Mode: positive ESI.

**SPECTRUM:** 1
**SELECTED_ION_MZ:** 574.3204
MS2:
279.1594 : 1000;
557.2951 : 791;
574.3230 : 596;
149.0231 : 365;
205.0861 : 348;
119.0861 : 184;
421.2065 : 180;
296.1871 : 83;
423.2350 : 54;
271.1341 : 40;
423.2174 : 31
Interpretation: Mass differences fit NH3 to 557.2951. By mass alone: 119.0861 C9H11+. Ranked ion formulas (unconfirmed): C32H48NO6S+ 0.44. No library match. It comes off at 107 s.

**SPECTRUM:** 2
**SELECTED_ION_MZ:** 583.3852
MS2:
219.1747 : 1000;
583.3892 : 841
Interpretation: Best ion formula, uncertain: C33H51N4O5+. It comes off at 156 s.
Structure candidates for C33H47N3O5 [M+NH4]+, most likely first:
  CC(C)(C)c1cc(Cn2c(=O)[nH]c(=O)n(Cc3cc(C(C)(C)C)c(O)c(C(C)(C)C)c3)c2=O)cc(C(C)(C)C)c1O: 46%
  none of these: 54%

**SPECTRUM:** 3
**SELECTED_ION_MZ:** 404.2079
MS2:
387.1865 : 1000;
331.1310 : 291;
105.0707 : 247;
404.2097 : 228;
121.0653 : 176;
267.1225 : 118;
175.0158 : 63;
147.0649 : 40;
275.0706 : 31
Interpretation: Best ion formula, uncertain: C22H30NO6+. It comes off at 39 s.

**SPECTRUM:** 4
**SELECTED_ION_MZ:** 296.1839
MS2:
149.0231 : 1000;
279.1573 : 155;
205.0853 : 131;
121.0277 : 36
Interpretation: Mass differences fit NH3 to 279.1573. [M+NH4]+ of C16H22O4; probably Dibutyl phthalate, CCCCOC(=O)c1ccccc1C(=O)OCCCC or a near isomer. Class: Benzene and substituted derivatives. It comes off at 179 s.
Structure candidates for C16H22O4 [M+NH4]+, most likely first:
  Dibutyl phthalate, CCCCOC(=O)c1ccccc1C(=O)OCCCC: 45%
  Diisobutyl phthalate, CC(C)COC(=O)c1ccccc1C(=O)OCC(C)C: 3%
  none of these: 52%

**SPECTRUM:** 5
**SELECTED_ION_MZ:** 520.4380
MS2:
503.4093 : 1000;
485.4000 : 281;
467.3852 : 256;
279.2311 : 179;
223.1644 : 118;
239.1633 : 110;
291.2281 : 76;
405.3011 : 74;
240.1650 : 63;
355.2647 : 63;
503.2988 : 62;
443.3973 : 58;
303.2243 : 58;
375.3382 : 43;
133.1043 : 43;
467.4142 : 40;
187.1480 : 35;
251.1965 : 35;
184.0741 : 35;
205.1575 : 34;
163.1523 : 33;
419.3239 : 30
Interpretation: Mass differences fit NH3 to 503.4093, H2O + NH3 to 485.4000. Ranked ion formulas (unconfirmed): C32H58NO4+ 0.80. If right, neutral C32H54O4, [M+NH4]+. Under C32H58NO4+: assigned ions: 503.4093 C32H55O4+, 485.4000 C32H53O3+, 405.3011 C25H41O4+, 279.2311 C18H31O2+, 239.1633 C14H23O3+. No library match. It comes off at 174 s.

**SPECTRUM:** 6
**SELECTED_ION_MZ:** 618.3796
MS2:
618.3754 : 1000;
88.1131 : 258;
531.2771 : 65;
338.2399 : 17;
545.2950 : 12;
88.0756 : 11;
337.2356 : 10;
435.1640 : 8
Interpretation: By mass alone: 88.1131 C5H14N+. Ranked ion formulas (unconfirmed): C38H52NO6+ 0.37. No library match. It comes off at 180 s.

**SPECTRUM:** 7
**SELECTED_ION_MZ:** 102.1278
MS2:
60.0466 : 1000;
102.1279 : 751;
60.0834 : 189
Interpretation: Best ion formula, uncertain: C6H16N+. It comes off at 74 s.

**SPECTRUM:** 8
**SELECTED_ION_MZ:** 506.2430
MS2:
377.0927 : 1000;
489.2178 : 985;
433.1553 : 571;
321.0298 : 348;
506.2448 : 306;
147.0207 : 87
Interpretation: Mass differences fit NH3 to 489.2178. Ion C23H42NO7P2+, likely [M+NH4]+ of C23H38O7P2; structure open. It comes off at 131 s.
Structure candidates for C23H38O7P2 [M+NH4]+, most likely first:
  CC(C)(C)c1cc(C(C)(C)C)c(OP2OCC3(CO2)COP(=O)(O)OC3)c(C(C)(C)C)c1 (in silico): 18%
  none of these: 82%

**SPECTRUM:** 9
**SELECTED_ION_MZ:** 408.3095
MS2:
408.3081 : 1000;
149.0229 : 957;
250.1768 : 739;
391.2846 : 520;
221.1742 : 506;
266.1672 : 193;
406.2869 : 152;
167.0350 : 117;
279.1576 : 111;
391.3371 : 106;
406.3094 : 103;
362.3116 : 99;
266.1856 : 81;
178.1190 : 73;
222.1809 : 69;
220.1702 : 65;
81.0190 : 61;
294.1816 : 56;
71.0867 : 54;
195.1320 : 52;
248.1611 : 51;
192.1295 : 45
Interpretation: Main product ions: 391.2846 C24H39O4+, 149.0229 C8H5O3+. Ion C24H42NO4+, likely [M+NH4]+ of C24H38O4; structure open. It comes off at 182 s.
Structure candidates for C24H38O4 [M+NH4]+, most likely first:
  Bis(2-ethylhexyl) terephthalate, CCCCC(CC)COC(=O)c1ccc(C(=O)OCC(CC)CCCC)cc1: 30%
  bis(2-ethylhexyl) benzene-1,3-dicarboxylate, CCCCC(CC)COC(=O)c1cccc(C(=O)OCC(CC)CCCC)c1: 9%
  dioctyl benzene-1,4-dicarboxylate, CCCCCCCCOC(=O)c1ccc(C(=O)OCCCCCCCC)cc1: 6%
  bis(6-methylheptyl) benzene-1,3-dicarboxylate, CC(C)CCCCCOC(=O)c1cccc(C(=O)OCCCCCC(C)C)c1: 4%
  dioctyl benzene-1,3-dicarboxylate, CCCCCCCCOC(=O)c1cccc(C(=O)OCCCCCCCC)c1: 4%
  none of these: 47%

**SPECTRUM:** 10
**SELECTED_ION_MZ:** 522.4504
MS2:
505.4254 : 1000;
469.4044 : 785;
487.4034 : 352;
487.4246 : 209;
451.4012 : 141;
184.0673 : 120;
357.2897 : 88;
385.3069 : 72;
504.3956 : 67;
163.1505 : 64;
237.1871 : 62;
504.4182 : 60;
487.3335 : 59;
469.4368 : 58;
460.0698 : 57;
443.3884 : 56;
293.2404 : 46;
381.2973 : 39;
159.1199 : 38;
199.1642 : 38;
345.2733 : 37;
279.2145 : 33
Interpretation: Mass differences fit NH3 to 505.4254. Ranked ion formulas (unconfirmed): C32H60NO4+ 0.53. If right, neutral C32H56O4, [M+NH4]+. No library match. It comes off at 174 s.

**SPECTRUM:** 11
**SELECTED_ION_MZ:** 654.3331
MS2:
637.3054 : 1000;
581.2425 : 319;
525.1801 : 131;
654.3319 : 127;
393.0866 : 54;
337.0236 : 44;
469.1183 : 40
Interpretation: Mass differences fit NH3 to 637.3054. Fragments: 637.3054 C33H51O8P2+, 581.2425 C29H43O8P2+. Tentatively CC(C)(C)c1ccc(OP2(=O)OCC3(CO2)COP(=O)(Oc2ccc(C(C)(C)C)cc2C(C)(C)C)OC3)c(C(C)(C)C)c1 (C33H50O8P2, [M+NH4]+). It comes off at 159 s.
Structure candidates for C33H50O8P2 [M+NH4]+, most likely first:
  CC(C)(C)c1ccc(OP2(=O)OCC3(CO2)COP(=O)(Oc2ccc(C(C)(C)C)cc2C(C)(C)C)OC3)c(C(C)(C)C)c1: 63%
  none of these: 37%

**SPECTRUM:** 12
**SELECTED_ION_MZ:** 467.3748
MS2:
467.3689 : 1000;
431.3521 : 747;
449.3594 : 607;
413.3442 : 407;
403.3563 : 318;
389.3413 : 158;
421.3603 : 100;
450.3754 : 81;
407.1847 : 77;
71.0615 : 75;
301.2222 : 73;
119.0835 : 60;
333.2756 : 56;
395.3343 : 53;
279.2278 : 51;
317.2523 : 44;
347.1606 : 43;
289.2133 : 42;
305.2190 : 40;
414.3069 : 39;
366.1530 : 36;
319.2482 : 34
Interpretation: Mass differences fit 2 H2O to 431.3521, 3 H2O to 413.3442. Formula: undetermined. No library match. It comes off at 68 s.

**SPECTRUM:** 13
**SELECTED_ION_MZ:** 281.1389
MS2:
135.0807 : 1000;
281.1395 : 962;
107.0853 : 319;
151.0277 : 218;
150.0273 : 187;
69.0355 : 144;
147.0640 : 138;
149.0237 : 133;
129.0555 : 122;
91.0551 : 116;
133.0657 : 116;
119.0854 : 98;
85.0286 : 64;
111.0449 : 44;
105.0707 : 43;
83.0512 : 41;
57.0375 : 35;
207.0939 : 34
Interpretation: Mass differences fit C6H10O4 to 135.0807. Ion C15H21O5+, likely [M+H]+ of C15H20O5; structure open. It comes off at 38 s.

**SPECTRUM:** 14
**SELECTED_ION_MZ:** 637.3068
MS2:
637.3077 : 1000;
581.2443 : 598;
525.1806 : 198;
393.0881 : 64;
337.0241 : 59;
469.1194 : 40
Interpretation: Mass differences fit C4H8 to 581.2443. Best ion formula, uncertain: C33H51O8P2+. Another ion of the same compound would help confirm this. It comes off at 161 s.

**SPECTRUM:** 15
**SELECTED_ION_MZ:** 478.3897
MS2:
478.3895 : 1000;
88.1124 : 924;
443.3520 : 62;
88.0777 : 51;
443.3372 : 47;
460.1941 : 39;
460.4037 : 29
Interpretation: Fragments: 443.3520 C29H47O3+, 88.1124 C5H14N+. Best ion formula, uncertain: C29H52NO4+. It comes off at 179 s.

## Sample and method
Organism or sample type: Homo sapiens
Neuropathy: no neuropathy
Clinical group: Diabetic
Material: plasma
Method: reversed-phase LC-MS QTOF positive mode
Dataset: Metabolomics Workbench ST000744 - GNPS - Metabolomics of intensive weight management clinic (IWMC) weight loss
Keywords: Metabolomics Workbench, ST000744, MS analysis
